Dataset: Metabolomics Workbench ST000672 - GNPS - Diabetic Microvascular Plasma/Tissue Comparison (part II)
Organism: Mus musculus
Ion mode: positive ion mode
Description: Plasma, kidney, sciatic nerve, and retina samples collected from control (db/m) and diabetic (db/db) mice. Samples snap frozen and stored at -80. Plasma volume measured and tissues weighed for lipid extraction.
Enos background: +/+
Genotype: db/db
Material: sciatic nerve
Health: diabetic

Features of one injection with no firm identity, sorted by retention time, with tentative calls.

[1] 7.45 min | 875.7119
> 184.0728 76 (C5H15NO4P+)
> 688.6278 33
> 689.6308 42
> 690.6334 165
> 788.6126 999 (C44H87NO8P+ (C5H13N lost))
> 875.7112 68 (C49H100N2O8P+ (precursor))
What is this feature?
Tentatively the lipid PC 41:1 (C49H96NO8P, [M+NH4]+).

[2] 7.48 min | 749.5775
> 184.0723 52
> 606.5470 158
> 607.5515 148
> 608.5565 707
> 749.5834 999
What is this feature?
Tentative formulas, best first: C40H82N2O8P+ (score 0.38, explains 100%).

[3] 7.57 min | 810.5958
> 184.0725 18
> 264.2677 49
> 605.5459 25
> 612.6008 46 (C40H79NNaO+)
> 627.5289 85
> 630.6143 378
> 648.6257 466
> 751.5208 118 (C41H77NaO8P+ (C3H9N lost))
> 792.6653 289
> 810.5979 999 (C44H86NNaO8P+ (precursor))
Best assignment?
Probably PC 36:1, C44H86NO8P, as [M+Na]+. This ion alone may not settle the call.

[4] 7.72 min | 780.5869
> 294.3143 17
> 307.3003 13
> 389.3032 433 (C25H41O3+)
> 392.2904 201 (C20H43NO4P+)
> 512.3134 31 (C27H47NO6P+)
> 639.5625 145
> 780.5866 999 (C45H83NO7P+ (precursor))
What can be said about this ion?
Tentatively the lipid PE O-40:5 (C45H82NO7P, [M+H]+).

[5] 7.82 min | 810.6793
> 252.2677 45 (C17H34N+)
> 264.2672 173 (C18H34N+)
> 282.2781 60 (C18H36NO+)
> 600.6042 65 (C41H78NO+)
> 612.6027 283
> 614.6190 73 (C42H80NO+)
> 630.6130 594 (C46H78+•)
> 648.6243 135 (C42H82NO3+)
> 792.6644 999
> 810.6750 188 (C48H92NO8+ (precursor))
Identity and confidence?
The ion is C48H92NO8+. Likely class: Sphingolipids.

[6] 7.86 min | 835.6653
> 652.5970 125
> 776.5894 204 (C44H84NNaO6P+ (C3H9N lost))
> 835.6629 999 (C47H93N2NaO6P+ (precursor))
Which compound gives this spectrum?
[M+Na]+ of SM 42:2;O2, C47H93N2O6P.

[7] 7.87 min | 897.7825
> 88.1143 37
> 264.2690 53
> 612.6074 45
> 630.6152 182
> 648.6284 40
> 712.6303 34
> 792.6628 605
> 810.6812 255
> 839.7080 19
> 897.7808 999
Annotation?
Best ion formula, uncertain: C53H105N2O8+.

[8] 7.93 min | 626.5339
> 313.2691 27
> 327.2553 46
> 339.2935 52 (C24H37N+•)
> 353.2674 440 (C21H37O4+)
> 355.2829 504 (C21H39O4+)
> 381.2921 57
> 383.3182 50 (C23H43O4+)
> 521.4357 42
> 521.4540 111 (C33H61O4+)
> 549.4872 288 (C35H65O4+ (C2H7NO2 lost))
> 591.5709 27
> 608.6231 143
> 609.5016 46
> 626.5327 999 (C37H72NO6+ (precursor))
What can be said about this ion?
Best ion formula, uncertain: C37H72NO6+.

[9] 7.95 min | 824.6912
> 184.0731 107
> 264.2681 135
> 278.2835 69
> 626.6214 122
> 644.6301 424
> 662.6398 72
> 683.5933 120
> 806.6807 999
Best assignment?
The ion is C49H94NO8+.

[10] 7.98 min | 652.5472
> 237.2208 12
> 263.2364 22 (C18H31O+)
> 264.2665 21
> 353.2649 91
> 355.2818 200 (C21H39O4+)
> 379.2824 249 (C23H39O4+)
> 381.2983 291 (C23H41O4+)
> 407.3163 68 (C25H43O4+)
> 547.4655 159
> 575.4974 178
> 616.6066 27
> 634.6315 302
> 635.5320 12
> 652.5478 999 (C39H74NO6+ (precursor))
Annotation?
The ion is C39H74NO6+. Likely class: Glycerolipids. A better scan would help confirm this.

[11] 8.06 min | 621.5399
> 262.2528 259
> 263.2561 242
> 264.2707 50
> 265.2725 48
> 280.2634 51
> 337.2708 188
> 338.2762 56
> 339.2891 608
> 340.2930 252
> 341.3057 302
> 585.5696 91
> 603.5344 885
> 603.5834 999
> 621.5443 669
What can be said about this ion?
Best ion formula, uncertain: C39H73O5+.

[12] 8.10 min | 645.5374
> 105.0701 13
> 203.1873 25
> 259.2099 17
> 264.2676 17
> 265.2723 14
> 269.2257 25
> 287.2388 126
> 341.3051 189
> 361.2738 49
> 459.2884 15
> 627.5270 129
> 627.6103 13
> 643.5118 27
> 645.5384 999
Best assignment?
Losses from the precursor: H2O to 627.5270. Fragments with one fitting formula: 105.0701 C8H9+.

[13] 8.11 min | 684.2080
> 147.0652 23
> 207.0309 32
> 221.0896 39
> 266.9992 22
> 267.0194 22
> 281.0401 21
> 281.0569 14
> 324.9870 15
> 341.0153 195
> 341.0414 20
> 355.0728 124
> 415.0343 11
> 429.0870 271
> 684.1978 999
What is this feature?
Reads as siloxane background ion.

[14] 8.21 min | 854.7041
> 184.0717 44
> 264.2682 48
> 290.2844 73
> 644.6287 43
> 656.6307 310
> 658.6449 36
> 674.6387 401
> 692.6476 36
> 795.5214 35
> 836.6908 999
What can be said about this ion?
The ion is C50H96NO9+.

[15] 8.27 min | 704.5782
> 184.0733 14
> 261.2221 18 (C18H29O+)
> 263.2385 11
> 265.2490 10
> 405.3008 136 (C25H41O4+)
> 407.3159 260 (C25H43O4+)
> 409.3305 146 (C25H45O4+)
> 599.4998 288 (C39H67O4+)
> 669.5398 21
> 687.5529 106 (C43H75O6+ (NH3 lost))
> 704.5783 999 (C43H78NO6+ (precursor))
What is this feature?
Ion C43H78NO6+, likely [M+NH4]+ of C43H74O6; structure open. Likely class: Glycerolipids.

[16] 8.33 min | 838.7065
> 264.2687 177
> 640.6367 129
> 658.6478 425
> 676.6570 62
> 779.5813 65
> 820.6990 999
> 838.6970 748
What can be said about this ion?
Losses from the precursor: H2O to 820.6990, C6H12O6 to 658.6478.

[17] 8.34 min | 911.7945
> 264.2673 125 (C18H34N+)
> 492.3719 78
> 493.3742 77 (C26H53O8+)
> 614.6191 97 (C42H80NO+)
> 632.6292 424
> 650.6407 62 (C42H84NO3+)
> 794.6840 999 (C48H92NO7+)
> 812.6933 573 (C48H94NO8+ (C6H13N lost))
> 851.6432 52
> 911.7979 591 (C54H107N2O8+ (precursor))
Annotation?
Tentatively the lipid HexCer 48:2;O2 (C54H103NO8, [M+NH4]+).

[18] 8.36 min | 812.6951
> 252.2687 31
> 264.2683 172 (C18H34N+)
> 282.2792 41 (C18H36NO+)
> 602.6208 39
> 614.6199 222 (C42H80NO+)
> 616.6356 44 (C42H82NO+)
> 632.6298 553 (C42H82NO2+)
> 650.6409 103 (C42H84NO3+)
> 794.6805 999
> 812.6906 229 (C48H94NO8+ (precursor))
What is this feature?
The ion is C48H94NO8+. Likely class: Sphingolipids.

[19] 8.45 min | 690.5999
> 203.1802 98 (C15H23+)
> 297.2513 59
> 315.2634 114
> 339.2897 198 (C21H39O3+)
> 341.2934 131
> 341.3084 232 (C24H39N+•)
> 369.3364 247 (C23H45O3+)
> 389.3113 136
> 533.4515 59
> 575.5063 999
> 655.5449 173
> 655.5729 353
> 655.6116 66
> 673.5688 702
Identity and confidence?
The ion is C43H80NO5+. A better scan would help confirm this.

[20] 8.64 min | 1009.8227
> 306.2751 433
> 308.2938 287 (C20H38NO+)
> 310.3052 44
> 310.3216 52
> 587.5397 183
> 589.5513 285
> 724.5510 110 (C41H77N2O6P+•)
> 726.5240 48
> 844.6483 54
> 844.6855 69
> 894.7089 85
> 922.7159 48
> 992.7969 999 (C59H111NO8P+ (NH3 lost))
> 1009.8184 275
Identity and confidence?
Best ion formula, uncertain: C59H114N2O8P+.
Structure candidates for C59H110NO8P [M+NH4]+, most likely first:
CCCCCC=CCC=CCCCCCCCC(=O)OC(COCCCCCCCCC=CCCCCCCCC)COP(=O)(O)OCCNC(=O)CCCCCCCC=CCCCCCCCC 0.26
something else 0.74

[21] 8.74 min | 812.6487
> 184.0733 32 (C5H15NO4P+)
> 264.2671 36 (C18H34N+)
> 339.2875 17 (C21H39O3+)
> 390.2755 59 (C20H41NO4P+)
> 392.2903 62 (C20H43NO4P+)
> 421.3657 148 (C27H49O3+)
> 423.3808 115 (C27H51O3+)
> 474.3716 14 (C26H53NO4P+)
> 614.6132 18
> 632.6306 84 (C42H82NO2+)
> 650.6415 19 (C42H84NO3+)
> 671.6288 97
> 794.6794 214
> 812.6519 999 (C47H91NO7P+ (precursor))
Identity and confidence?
The ion is C47H91NO7P+. Likely class: Glycerophospholipids.

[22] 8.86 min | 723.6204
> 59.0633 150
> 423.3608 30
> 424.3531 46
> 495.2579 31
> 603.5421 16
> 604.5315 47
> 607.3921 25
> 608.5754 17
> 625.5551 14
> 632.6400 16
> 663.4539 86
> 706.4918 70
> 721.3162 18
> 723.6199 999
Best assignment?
The ion is C43H83N2O6+. This ion alone may not settle the call.

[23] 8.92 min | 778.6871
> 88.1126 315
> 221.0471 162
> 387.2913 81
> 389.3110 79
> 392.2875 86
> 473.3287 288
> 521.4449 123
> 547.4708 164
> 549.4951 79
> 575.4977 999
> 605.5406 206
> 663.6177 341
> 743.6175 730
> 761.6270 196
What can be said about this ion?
The ion is C48H92NO6+. A better scan would help confirm this.

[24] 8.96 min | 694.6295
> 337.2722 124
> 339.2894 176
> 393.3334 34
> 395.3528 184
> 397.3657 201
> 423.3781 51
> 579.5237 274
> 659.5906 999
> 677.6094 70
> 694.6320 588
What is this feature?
The ion is C43H84NO5+.

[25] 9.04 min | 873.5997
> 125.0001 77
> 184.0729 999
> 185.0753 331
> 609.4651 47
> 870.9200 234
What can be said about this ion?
Best ion formula, uncertain: C48H87N2NaO8P+. This ion alone may not settle the call.

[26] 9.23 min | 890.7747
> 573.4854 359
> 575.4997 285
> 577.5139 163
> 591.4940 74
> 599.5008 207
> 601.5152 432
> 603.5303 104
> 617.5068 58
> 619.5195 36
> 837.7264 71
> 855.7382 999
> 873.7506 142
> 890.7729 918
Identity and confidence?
Losses from the precursor: NH3 to 873.7506, H2O + NH3 to 855.7382.

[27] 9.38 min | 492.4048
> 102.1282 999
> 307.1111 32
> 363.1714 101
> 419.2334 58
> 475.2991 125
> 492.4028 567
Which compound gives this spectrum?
Fragments with one fitting formula: 102.1282 C6H16N+. Tentative formulas, best first: C30H54NO4+ (score 0.27, explains 40%).

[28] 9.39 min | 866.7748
> 549.4865 402 (C35H65O4+)
> 551.5018 152 (C35H67O4+)
> 569.4468 34
> 571.4690 33
> 575.4998 762
> 577.5159 999 (C37H69O4+)
> 579.5256 32
> 593.5074 78
> 661.6087 42 (C43H81O4+)
> 683.5907 143
> 807.5768 272
> 831.7376 265 (C53H99O6+ (H2O + NH3 lost))
> 849.7493 245 (C53H101O7+ (NH3 lost))
> 866.7690 531
What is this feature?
Ion C53H104NO7+, likely [M+NH4]+ of C53H100O7; structure open. Likely class: Glycerolipids.

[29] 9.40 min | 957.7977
> 59.0640 15
> 184.0722 41 (C5H15NO4P+)
> 870.6907 178 (C50H97NO8P+ (C5H13N lost))
> 874.7098 32
> 897.6382 29
> 898.7173 27
> 899.7219 440 (C51H100N2O8P+ (C4H10 lost))
> 957.8093 999 (C55H110N2O8P+ (precursor))
Which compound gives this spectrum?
Best ion formula, uncertain: C55H110N2O8P+.
